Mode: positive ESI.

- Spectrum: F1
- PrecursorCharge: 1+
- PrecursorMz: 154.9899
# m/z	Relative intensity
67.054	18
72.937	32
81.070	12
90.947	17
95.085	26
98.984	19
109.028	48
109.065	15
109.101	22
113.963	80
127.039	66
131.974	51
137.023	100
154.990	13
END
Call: Probably not a sample metabolite as such: iron adduct ion, FeC4H7N2O+. RT = 3.4 min

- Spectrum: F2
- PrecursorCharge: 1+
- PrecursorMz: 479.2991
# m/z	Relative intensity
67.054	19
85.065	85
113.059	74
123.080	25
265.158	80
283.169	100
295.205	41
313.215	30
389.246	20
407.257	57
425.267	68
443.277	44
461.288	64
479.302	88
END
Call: Losses from the precursor: H2O to 461.288, 2 H2O to 443.277, 3 H2O to 425.267. Low-mass fragments fit 123.080 C8H11O+, 113.059 C6H9O2+, 85.065 C5H9O+, 67.054 C5H7+. RT = 4.0 min

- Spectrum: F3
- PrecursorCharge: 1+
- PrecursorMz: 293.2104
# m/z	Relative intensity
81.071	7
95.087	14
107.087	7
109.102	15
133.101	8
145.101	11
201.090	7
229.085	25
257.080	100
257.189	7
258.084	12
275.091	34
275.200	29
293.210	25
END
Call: Composition C18H29O3+; not identified further. A better scan would help confirm this. Much of the strong signal is not assigned to this ion. RT = 4.1 min

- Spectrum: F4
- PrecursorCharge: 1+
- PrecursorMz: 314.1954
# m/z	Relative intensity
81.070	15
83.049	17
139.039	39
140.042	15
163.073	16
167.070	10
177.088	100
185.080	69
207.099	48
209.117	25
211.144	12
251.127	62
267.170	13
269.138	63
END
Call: Composition C16H28NO5+; not identified further. A better scan would help confirm this. RT = 3.8 min.
Annotated peaks: m/z 81.070 C6H9+ | m/z 83.049 C5H7O+ | m/z 139.039 C7H7O3+ (C9H21NO2 lost) | m/z 167.070 C9H11O3+ (C7H17NO2 lost) | m/z 185.080 C9H13O4+ (C7H15NO lost) | m/z 209.117 C12H17O3+ (C4H11NO2 lost) | m/z 251.127 C14H19O4+ (C2H9NO lost) | m/z 269.138 C14H21O5+ (C2H7N lost)

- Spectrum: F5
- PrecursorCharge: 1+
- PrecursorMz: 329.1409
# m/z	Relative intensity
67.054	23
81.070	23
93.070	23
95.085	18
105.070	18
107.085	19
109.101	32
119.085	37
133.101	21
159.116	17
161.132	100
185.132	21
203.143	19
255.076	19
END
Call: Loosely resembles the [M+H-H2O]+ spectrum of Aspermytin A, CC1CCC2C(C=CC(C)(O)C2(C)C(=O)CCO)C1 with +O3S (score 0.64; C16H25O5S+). Tentative formulas, best first: C16H25O5S+ (95% of fragment height). If C16H25O5S+: main product ions: 203.143 C14H19O+, 185.132 C14H17+, 161.132 C12H17+, 159.116 C12H15+, 133.101 C10H13+, 119.085 C9H11+, 109.101 C8H13+, 107.085 C8H11+, 105.070 C8H9+, 95.085 C7H11+, 93.070 C7H9+, 81.070 C6H9+, 67.054 C5H7+. RT = 4.5 min

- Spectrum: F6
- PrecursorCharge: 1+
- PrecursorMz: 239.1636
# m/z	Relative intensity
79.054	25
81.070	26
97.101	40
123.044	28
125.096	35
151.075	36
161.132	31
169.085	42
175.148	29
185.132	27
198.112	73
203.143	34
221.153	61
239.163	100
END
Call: Composition C14H23O3+; not identified further. RT = 3.9 min.
Annotated peaks: m/z 79.054 C6H7+ (C8H16O3 lost) | m/z 81.070 C6H9+ (C8H14O3 lost) | m/z 97.101 C7H13+ (C7H10O3 lost) | m/z 123.044 C7H7O2+ (C7H16O lost) | m/z 125.096 C8H13O+ (C6H10O2 lost) | m/z 151.075 C9H11O2+ (C5H12O lost) | m/z 161.132 C12H17+ (C2H6O3 lost) | m/z 169.085 C9H13O3+ (C5H10 lost) | m/z 175.148 C13H19+ (CH2O2 + H2O lost) | m/z 185.132 C14H17+ (3 H2O lost) | m/z 203.143 C14H19O+ (2 H2O lost) | m/z 221.153 C14H21O2+ (H2O lost) | m/z 239.163 C14H23O3+ precursor

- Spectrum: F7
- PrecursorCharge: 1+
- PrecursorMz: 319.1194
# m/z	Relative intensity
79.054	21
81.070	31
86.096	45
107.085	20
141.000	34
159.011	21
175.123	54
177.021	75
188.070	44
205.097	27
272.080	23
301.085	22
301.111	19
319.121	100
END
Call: Tentative formulas, best first: C17H20ClN2O2+ (76% of fragment height). If right, neutral C17H19ClN2O2, [M+H]+. If C17H20ClN2O2+: fragments: 205.097 C11H13N2O2+, 188.070 C11H10NO2+, 177.021 C9H6ClN2+, 175.123 C11H15N2+, 107.085 C8H11+, 86.096 C5H12N+, 81.070 C6H9+, 79.054 C6H7+. RT = 3.1 min

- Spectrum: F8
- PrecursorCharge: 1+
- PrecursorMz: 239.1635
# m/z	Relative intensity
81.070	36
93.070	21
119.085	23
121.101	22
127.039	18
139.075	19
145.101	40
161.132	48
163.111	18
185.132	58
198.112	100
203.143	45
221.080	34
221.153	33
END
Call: Composition C14H23O3+; not identified further. RT = 3.4 min.
Annotated peaks: m/z 81.070 C6H9+ (C8H14O3 lost) | m/z 93.070 C7H9+ (C7H14O3 lost) | m/z 119.085 C9H11+ (C5H12O3 lost) | m/z 127.039 C6H7O3+ (C8H16 lost) | m/z 139.075 C8H11O2+ (C6H12O lost) | m/z 145.101 C11H13+ (C3H10O3 lost) | m/z 161.132 C12H17+ (C2H6O3 lost) | m/z 163.111 C11H15O+ (C3H8O2 lost) | m/z 185.132 C14H17+ (3 H2O lost) | m/z 203.143 C14H19O+ (2 H2O lost) | m/z 221.153 C14H21O2+ (H2O lost)

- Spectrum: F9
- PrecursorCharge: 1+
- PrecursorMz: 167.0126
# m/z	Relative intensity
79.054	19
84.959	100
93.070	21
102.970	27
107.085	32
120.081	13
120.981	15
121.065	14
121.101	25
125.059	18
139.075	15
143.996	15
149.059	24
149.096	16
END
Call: Probably not a sample metabolite as such: calcium adduct ion, CaC5H7N2O2+. A better scan would help confirm this. RT = 4.2 min

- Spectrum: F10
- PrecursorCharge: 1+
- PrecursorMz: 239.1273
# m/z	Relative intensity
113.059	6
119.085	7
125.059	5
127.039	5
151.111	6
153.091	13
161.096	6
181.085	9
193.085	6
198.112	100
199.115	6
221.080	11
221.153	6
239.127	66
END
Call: Likely formula C13H18O4 ([M+H]+, ion C13H19O4+). Much of the strong signal is not assigned to this ion. RT = 4.0 min

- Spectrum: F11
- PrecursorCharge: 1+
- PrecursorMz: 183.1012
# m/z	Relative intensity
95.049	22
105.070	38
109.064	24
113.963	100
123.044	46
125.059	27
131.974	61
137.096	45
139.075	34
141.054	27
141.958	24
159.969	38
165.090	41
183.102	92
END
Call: Likely formula C10H14O3 ([M+H]+, ion C10H15O3+). RT = 2.9 min.
Annotated peaks: m/z 95.049 C6H7O+ (C4H8O2 lost) | m/z 105.070 C8H9+ (C2H6O3 lost) | m/z 109.064 C7H9O+ (C3H6O2 lost) | m/z 123.044 C7H7O2+ (C3H8O lost) | m/z 125.059 C7H9O2+ (C3H6O lost) | m/z 137.096 C9H13O+ (CH2O2 lost) | m/z 139.075 C8H11O2+ (C2H4O lost) | m/z 141.054 C7H9O3+ (C3H6 lost) | m/z 165.090 C10H13O2+ (H2O lost) | m/z 183.102 C10H15O3+ precursor

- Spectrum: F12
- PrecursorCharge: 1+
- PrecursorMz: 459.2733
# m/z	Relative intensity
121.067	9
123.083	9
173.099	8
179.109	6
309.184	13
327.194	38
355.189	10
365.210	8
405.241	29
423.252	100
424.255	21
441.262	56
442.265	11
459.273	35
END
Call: Likely formula C27H38O6 ([M+H]+, ion C27H39O6+). Likely class: Steroids and steroid derivatives. RT = 4.1 min.
Annotated peaks: m/z 309.184 C21H25O2+ (C6H14O4 lost) | m/z 327.194 C21H27O3+ (C6H12O3 lost) | m/z 355.189 C22H27O4+ (C5H12O2 lost) | m/z 365.210 C24H29O3+ (C3H10O3 lost) | m/z 405.241 C27H33O3+ (3 H2O lost) | m/z 423.252 C27H35O4+ (2 H2O lost) | m/z 441.262 C27H37O5+ (H2O lost) | m/z 459.273 C27H39O6+ precursor

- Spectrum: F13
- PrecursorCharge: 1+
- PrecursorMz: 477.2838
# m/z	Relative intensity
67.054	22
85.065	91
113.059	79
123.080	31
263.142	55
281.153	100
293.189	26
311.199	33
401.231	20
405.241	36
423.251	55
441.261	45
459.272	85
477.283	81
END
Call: Likely formula C27H40O7 ([M+H]+, ion C27H41O7+). RT = 4.5 min.
Annotated peaks: m/z 67.054 C5H7+ | m/z 85.065 C5H9O+ | m/z 113.059 C6H9O2+ | m/z 123.080 C8H11O+ | m/z 311.199 C21H27O2+ (C6H14O5 lost) | m/z 401.231 C24H33O5+ (C3H8O2 lost) | m/z 405.241 C27H33O3+ (H8O4 lost) | m/z 423.251 C27H35O4+ (3 H2O lost) | m/z 441.261 C27H37O5+ (2 H2O lost) | m/z 459.272 C27H39O6+ (H2O lost) | m/z 477.283 C27H41O7+ precursor

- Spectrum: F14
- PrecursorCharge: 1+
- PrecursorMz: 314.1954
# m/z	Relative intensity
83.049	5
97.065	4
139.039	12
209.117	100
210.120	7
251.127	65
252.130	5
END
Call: Likely formula C16H24O5 ([M+NH4]+, ion C16H28NO5+). RT = 3.4 min.
Annotated peaks: m/z 83.049 C5H7O+ | m/z 97.065 C6H9O+ | m/z 139.039 C7H7O3+ (C9H21NO2 lost) | m/z 209.117 C12H17O3+ (C4H11NO2 lost) | m/z 251.127 C14H19O4+ (C2H9NO lost)

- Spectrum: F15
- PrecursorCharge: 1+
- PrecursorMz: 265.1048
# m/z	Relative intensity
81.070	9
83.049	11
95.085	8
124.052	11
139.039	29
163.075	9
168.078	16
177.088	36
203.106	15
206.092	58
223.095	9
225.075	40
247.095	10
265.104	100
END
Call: Ion formula probably C12H18NaO5+. Another ion of the same compound would help confirm this. RT = 3.1 min.
Annotated peaks: m/z 81.070 C6H9+ (C6H9NaO5 lost) | m/z 83.049 C5H7O+ (C7H11NaO4 lost) | m/z 95.085 C7H11+ (C5H7NaO5 lost) | m/z 124.052 C7H8O2+• | m/z 139.039 C7H7O3+ (C5H11NaO2 lost) | m/z 163.075 C10H11O2+ (C2H7NaO3 lost) | m/z 168.078 C9H12O3+• | m/z 177.088 C9H14NaO2+ (C3H4O3 lost) | m/z 265.104 C12H18NaO5+ precursor

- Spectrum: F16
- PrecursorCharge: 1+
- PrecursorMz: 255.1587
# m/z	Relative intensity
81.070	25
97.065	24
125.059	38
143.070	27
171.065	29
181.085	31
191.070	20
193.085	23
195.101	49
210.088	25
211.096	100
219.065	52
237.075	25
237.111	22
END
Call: Ion formula probably C14H23O4+. RT = 3.2 min.
Annotated peaks: m/z 81.070 C6H9+ (C8H14O4 lost) | m/z 97.065 C6H9O+ (C8H14O3 lost) | m/z 125.059 C7H9O2+ (C7H14O2 lost) | m/z 143.070 C7H11O3+ (C7H12O lost) | m/z 171.065 C8H11O4+ (C6H12 lost) | m/z 181.085 C10H13O3+ (C4H10O lost) | m/z 193.085 C11H13O3+ (C3H10O lost) | m/z 195.101 C11H15O3+ (C3H8O lost) | m/z 211.096 C11H15O4+ (C3H8 lost)

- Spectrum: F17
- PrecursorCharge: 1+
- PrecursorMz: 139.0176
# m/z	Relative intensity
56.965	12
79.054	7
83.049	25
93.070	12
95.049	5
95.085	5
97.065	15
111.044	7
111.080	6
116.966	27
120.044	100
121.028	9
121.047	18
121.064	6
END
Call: Not annotated. RT = 3.4 min

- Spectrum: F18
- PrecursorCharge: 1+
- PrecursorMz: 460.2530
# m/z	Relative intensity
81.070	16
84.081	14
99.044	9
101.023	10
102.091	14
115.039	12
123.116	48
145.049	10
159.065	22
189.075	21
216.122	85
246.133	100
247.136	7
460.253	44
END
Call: Likely formula C22H37NO9 ([M+H]+, ion C22H38NO9+). RT = 3.0 min.
Possible structures for C22H37NO9 [M+H]+ (probability): COC(=O)CCC(=O)OC1CC(C)(C)N(CCOC(=O)CCC(=O)OCCO)C(C)(C)C1 (in silico) (0.20) | other (0.80)
Annotated peaks: m/z 81.070 C6H9+ | m/z 84.081 C5H10N+ | m/z 99.044 C5H7O2+ | m/z 101.023 C4H5O3+ | m/z 102.091 C5H12NO+ | m/z 115.039 C5H7O3+ | m/z 123.116 C9H15+ | m/z 145.049 C6H9O4+ | m/z 159.065 C7H11O4+ | m/z 189.075 C8H13O5+ | m/z 216.122 C10H18NO4+ | m/z 246.133 C11H20NO5+ | m/z 460.253 C22H38NO9+ precursor

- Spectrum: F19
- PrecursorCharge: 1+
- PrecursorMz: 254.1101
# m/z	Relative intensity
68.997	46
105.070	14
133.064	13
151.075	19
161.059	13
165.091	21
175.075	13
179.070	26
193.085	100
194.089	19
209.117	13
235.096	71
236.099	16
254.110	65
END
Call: No confident match or formula. RT = 4.3 min

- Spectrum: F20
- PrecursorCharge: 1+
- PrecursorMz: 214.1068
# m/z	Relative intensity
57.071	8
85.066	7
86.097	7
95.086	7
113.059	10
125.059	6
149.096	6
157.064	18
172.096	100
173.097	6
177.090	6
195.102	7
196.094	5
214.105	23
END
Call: Composition C10H16NO4+; not identified further. A better scan would help confirm this. RT = 3.9 min.
Annotated peaks: m/z 113.059 C6H9O2+ (C4H7NO2 lost) | m/z 125.059 C7H9O2+ (C3H7NO2 lost) | m/z 172.096 C8H14NO3+ (C2H2O lost) | m/z 214.105 C10H16NO4+ precursor

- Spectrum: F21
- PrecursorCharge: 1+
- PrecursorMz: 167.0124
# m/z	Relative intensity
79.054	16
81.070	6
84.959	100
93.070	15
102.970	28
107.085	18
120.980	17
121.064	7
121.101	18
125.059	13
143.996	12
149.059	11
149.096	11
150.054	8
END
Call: Likely inorganic or metal-containing ion. A better scan would help confirm this. RT = 3.1 min

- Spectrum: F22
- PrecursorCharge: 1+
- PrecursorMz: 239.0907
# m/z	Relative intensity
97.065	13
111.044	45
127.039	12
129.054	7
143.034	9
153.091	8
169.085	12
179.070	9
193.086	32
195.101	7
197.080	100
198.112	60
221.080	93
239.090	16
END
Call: Likely formula C12H14O5 ([M+H]+, ion C12H15O5+). RT = 3.1 min.
Annotated peaks: m/z 97.065 C6H9O+ (C6H6O4 lost) | m/z 111.044 C6H7O2+ (C6H8O3 lost) | m/z 127.039 C6H7O3+ (C6H8O2 lost) | m/z 129.054 C6H9O3+ (C6H6O2 lost) | m/z 143.034 C6H7O4+ (C6H8O lost) | m/z 153.091 C9H13O2+ (C3H2O3 lost) | m/z 169.085 C9H13O3+ (C3H2O2 lost) | m/z 179.070 C10H11O3+ (C2H4O2 lost) | m/z 193.086 C11H13O3+ (CH2O2 lost) | m/z 195.101 C11H15O3+ (CO2 lost) | m/z 197.080 C10H13O4+ (C2H2O lost) | m/z 221.080 C12H13O4+ (H2O lost) | m/z 239.090 C12H15O5+ precursor

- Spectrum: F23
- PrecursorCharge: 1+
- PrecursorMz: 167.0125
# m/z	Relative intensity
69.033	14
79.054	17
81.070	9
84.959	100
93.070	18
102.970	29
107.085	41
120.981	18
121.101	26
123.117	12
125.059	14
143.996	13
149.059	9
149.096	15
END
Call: Likely inorganic or metal-containing ion. A better scan would help confirm this. RT = 3.4 min

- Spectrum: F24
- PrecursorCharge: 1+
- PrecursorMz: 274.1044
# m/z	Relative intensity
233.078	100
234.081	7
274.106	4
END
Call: Likely formula C13H17NO4 ([M+Na]+, ion C13H17NNaO4+). Another ion of the same compound would help confirm this. RT = 3.0 min.
Annotated peaks: m/z 233.078 C11H14NaO4+ (C2H3N lost) | m/z 274.106 C13H17NNaO4+ precursor

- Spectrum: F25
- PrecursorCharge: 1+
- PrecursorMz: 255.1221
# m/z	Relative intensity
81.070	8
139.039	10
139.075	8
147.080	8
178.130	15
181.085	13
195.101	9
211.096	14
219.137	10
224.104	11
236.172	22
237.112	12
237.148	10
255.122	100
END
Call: Ion formula probably C13H19O5+. RT = 3.4 min.
Annotated peaks: m/z 81.070 C6H9+ (C7H10O5 lost) | m/z 139.039 C7H7O3+ (C6H12O2 lost) | m/z 139.075 C8H11O2+ (C5H8O3 lost) | m/z 147.080 C10H11O+ (C3H8O4 lost) | m/z 181.085 C10H13O3+ (C3H6O2 lost) | m/z 195.101 C11H15O3+ (C2H4O2 lost) | m/z 211.096 C11H15O4+ (C2H4O lost) | m/z 224.104 C12H16O4+• | m/z 237.112 C13H17O4+ (H2O lost) | m/z 255.122 C13H19O5+ precursor

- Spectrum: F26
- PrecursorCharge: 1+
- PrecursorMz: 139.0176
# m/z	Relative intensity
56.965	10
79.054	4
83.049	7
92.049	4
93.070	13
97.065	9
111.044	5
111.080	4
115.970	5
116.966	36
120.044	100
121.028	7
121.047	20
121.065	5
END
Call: Not annotated. RT = 2.9 min

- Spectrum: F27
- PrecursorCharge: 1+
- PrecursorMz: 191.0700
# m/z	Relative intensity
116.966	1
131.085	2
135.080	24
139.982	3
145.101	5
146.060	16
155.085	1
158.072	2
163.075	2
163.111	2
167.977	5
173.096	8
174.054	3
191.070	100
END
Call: Ion formula probably C11H11O3+. A better scan would help confirm this. RT = 3.4 min

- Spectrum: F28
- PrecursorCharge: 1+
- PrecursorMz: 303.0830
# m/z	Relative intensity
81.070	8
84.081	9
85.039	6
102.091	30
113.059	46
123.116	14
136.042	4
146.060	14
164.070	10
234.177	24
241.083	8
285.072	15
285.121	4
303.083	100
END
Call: Losses from the precursor: H2O to 285.072. Low-mass fragments fit 113.059 C6H9O2+, 102.091 C5H12NO+, 85.039 C3H5N2O+, 84.081 C5H10N+, 81.070 C6H9+. RT = 3.5 min

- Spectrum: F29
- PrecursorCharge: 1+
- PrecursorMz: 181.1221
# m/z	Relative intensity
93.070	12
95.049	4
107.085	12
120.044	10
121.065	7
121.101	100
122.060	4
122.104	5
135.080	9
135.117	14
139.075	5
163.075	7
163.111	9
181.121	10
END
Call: Likely formula C11H16O2 ([M+H]+, ion C11H17O2+). RT = 3.4 min.
Annotated peaks: m/z 93.070 C7H9+ (C4H8O2 lost) | m/z 107.085 C8H11+ (C3H6O2 lost) | m/z 121.065 C8H9O+ (C3H8O lost) | m/z 135.080 C9H11O+ (C2H6O lost) | m/z 135.117 C10H15+ (CH2O2 lost) | m/z 139.075 C8H11O2+ (C3H6 lost) | m/z 163.111 C11H15O+ (H2O lost) | m/z 181.121 C11H17O2+ precursor

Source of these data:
Organism or sample type: Alternaria
Mass spectrometer: Q Exactive
Study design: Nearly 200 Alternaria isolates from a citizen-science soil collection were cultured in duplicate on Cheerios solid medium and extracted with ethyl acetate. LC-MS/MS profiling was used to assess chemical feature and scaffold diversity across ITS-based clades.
Extract: ethyl acetate
Material: fungal culture extract
Time: 3 weeks
Method: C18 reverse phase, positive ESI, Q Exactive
Data set: Chemical and Genetic Fungal Diversity
Tags: LCMS, ALTERNARIA
